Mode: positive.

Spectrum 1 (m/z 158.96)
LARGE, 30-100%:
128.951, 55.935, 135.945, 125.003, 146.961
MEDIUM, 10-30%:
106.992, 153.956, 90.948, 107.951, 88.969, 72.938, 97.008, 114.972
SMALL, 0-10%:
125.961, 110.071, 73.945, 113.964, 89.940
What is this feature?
Reads as inorganic or metal-containing ion. Eluted at 77 s.

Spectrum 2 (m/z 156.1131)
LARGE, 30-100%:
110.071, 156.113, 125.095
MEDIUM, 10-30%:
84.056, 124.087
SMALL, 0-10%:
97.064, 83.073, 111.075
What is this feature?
Low-mass fragments fit 124.087 C6H10N3+, 110.071 C5H8N3+, 84.056 C3H6N3+. Possible markers: 110.071 (histidine immonium). Eluted at 78 s.

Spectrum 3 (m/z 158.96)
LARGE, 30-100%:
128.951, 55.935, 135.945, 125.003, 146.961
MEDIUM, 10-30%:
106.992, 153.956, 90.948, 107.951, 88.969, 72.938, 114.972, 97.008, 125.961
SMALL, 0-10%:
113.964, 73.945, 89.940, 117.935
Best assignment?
Reads as inorganic or metal-containing ion. Eluted at 81 s.

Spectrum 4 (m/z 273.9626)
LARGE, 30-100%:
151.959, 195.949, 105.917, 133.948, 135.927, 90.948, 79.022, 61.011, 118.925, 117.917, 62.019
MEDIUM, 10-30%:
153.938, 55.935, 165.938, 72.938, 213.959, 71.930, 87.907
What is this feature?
Reads as inorganic or metal-containing ion. Eluted at 79 s.

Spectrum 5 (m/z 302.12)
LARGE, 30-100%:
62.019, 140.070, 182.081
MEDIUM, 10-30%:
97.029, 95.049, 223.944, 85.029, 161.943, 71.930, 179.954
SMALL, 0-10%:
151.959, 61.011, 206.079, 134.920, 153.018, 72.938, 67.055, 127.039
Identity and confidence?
Low-mass fragments fit 140.070 C7H10NO2+, 97.029 C5H5O2+, 95.049 C6H7O+, 85.029 C4H5O2+. Eluted at 77 s.

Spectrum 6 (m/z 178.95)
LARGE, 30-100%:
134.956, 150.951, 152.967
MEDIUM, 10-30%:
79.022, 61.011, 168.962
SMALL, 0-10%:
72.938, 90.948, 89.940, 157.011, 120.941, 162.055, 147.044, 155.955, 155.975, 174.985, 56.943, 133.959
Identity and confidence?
Reads as inorganic or metal-containing ion. Eluted at 79 s.

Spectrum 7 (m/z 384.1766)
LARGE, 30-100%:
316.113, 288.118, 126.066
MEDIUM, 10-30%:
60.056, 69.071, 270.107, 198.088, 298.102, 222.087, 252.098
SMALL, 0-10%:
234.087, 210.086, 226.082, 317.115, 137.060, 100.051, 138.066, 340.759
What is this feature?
Low-mass fragments fit 126.066 C5H8N3O+. Eluted at 87 s.

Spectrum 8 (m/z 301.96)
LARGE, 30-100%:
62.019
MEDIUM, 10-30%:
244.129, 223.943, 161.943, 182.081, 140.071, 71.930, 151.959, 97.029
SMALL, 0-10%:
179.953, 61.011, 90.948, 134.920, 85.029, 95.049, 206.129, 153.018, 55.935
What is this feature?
Reads as inorganic or metal-containing ion. A better scan would help confirm this. Eluted at 79 s.

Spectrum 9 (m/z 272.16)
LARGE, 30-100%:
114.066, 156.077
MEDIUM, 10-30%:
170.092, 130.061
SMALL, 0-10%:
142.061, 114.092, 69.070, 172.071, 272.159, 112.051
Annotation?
Low-mass fragments fit 170.092 C7H12N3O2+, 156.077 C6H10N3O2+, 142.061 C5H8N3O2+, 114.092 C6H12NO+, 114.066 C4H8N3O+, 69.070 C5H9+. Eluted at 86 s.

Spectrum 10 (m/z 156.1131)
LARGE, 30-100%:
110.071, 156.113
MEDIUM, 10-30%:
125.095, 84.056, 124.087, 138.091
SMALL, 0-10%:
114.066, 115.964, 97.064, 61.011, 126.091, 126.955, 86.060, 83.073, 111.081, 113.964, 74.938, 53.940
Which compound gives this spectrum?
Low-mass fragments fit 124.087 C6H10N3+, 114.066 C4H8N3O+, 110.071 C5H8N3+, 84.056 C3H6N3+. Possible markers: 110.071 (histidine immonium). Eluted at 85 s.

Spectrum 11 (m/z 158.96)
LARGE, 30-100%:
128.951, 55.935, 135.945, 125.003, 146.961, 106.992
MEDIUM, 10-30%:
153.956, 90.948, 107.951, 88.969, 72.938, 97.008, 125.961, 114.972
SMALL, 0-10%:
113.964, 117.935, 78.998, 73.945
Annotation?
Reads as inorganic or metal-containing ion. Eluted at 84 s.

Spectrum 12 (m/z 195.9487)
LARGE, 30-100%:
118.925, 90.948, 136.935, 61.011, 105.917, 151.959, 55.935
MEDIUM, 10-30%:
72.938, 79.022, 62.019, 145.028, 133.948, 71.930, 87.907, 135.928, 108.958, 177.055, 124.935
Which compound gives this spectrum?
Reads as inorganic or metal-containing ion. Eluted at 86 s.

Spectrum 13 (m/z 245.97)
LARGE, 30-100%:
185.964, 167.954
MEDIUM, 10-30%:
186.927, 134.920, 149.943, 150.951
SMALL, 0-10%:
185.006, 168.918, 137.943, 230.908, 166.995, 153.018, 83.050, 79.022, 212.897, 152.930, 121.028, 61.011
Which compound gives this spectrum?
Reads as inorganic or metal-containing ion. Eluted at 77 s.

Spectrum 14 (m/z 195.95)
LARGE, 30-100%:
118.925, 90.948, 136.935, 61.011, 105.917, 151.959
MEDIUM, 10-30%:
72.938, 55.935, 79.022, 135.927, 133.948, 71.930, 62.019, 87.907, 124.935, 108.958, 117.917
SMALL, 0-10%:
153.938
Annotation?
Reads as inorganic or metal-containing ion. Eluted at 83 s.

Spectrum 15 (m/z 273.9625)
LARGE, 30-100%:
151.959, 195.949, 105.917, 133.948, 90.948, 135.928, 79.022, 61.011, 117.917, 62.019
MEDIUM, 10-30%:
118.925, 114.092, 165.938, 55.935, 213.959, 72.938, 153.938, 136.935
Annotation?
Reads as inorganic or metal-containing ion. Eluted at 86 s.

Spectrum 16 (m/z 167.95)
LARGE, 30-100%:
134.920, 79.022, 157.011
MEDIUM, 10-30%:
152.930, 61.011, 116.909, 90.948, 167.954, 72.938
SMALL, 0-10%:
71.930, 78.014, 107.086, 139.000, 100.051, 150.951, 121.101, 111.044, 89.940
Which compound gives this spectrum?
Reads as inorganic or metal-containing ion. Eluted at 77 s.

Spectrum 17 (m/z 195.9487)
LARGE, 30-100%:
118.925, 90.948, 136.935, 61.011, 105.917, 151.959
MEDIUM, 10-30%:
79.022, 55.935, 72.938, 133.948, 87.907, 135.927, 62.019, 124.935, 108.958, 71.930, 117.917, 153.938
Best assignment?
Reads as inorganic or metal-containing ion. Eluted at 79 s.

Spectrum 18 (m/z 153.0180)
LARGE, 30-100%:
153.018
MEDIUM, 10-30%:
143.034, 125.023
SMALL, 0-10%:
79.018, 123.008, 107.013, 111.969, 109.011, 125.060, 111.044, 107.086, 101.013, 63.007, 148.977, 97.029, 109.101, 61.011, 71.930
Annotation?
Low-mass fragments fit 125.023 C6H5O3+, 97.029 C5H5O2+, 79.018 C5H3O+. Eluted at 81 s.

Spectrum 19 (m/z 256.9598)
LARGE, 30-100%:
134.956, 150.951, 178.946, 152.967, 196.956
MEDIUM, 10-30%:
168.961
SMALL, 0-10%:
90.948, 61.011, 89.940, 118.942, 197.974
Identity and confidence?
Reads as inorganic or metal-containing ion. Eluted at 79 s.

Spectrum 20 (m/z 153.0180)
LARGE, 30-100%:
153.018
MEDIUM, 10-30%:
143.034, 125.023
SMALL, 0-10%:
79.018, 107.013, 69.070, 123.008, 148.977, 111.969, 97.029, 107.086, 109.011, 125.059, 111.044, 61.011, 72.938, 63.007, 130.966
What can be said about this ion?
Low-mass fragments fit 125.023 C6H5O3+, 97.029 C5H5O2+, 79.018 C5H3O+. Eluted at 84 s.

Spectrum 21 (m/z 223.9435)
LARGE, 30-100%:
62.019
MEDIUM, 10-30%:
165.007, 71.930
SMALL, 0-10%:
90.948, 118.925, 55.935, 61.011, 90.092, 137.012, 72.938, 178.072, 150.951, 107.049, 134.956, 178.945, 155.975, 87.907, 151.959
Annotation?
Reads as inorganic or metal-containing ion. Eluted at 80 s.

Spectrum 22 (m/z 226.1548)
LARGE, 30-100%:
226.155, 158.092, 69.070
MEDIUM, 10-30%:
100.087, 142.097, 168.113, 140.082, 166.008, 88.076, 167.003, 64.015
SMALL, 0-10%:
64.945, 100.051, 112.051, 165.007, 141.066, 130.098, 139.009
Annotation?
Low-mass fragments fit 168.113 C8H14N3O+, 158.092 C6H12N3O2+, 142.097 C6H12N3O+, 141.066 C6H9N2O2+, 140.082 C6H10N3O+, 130.098 C5H12N3O+, 112.051 C4H6N3O+, 100.087 C4H10N3+, 100.051 C3H6N3O+, 88.076 C4H10NO+. Eluted at 76 s.

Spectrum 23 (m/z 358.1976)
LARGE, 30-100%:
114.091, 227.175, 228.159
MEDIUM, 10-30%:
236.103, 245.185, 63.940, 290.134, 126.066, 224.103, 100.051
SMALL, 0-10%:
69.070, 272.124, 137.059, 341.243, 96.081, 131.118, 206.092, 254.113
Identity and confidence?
Low-mass fragments fit 131.118 C6H15N2O+, 126.066 C5H8N3O+, 114.091 C6H12NO+, 100.051 C3H6N3O+, 96.081 C6H10N+, 69.070 C5H9+. Eluted at 86 s.

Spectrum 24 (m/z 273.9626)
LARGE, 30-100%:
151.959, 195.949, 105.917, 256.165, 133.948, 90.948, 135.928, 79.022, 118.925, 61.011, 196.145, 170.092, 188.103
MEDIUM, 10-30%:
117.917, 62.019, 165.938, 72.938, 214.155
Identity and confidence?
Reads as inorganic or metal-containing ion. Eluted at 83 s.

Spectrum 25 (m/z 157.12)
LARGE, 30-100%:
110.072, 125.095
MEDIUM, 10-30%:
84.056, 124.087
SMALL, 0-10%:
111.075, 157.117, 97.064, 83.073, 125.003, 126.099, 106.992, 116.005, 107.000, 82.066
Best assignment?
Low-mass fragments fit 110.072 C5H8N3+, 84.056 C3H6N3+. Possible markers: 110.072 (histidine immonium). Eluted at 78 s.

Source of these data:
Source: Euphorbiaceae
Instrument: Q-Exactive Plus
Preparation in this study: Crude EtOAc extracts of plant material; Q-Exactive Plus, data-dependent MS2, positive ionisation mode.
Method: Q-Exactive Plus, ddMS2, positive mode
Extract: ethyl acetate
Material: plant crude extract
Setting: New Caledonia
Project: New Caledonian Euphorbiaceae part1
MassIVE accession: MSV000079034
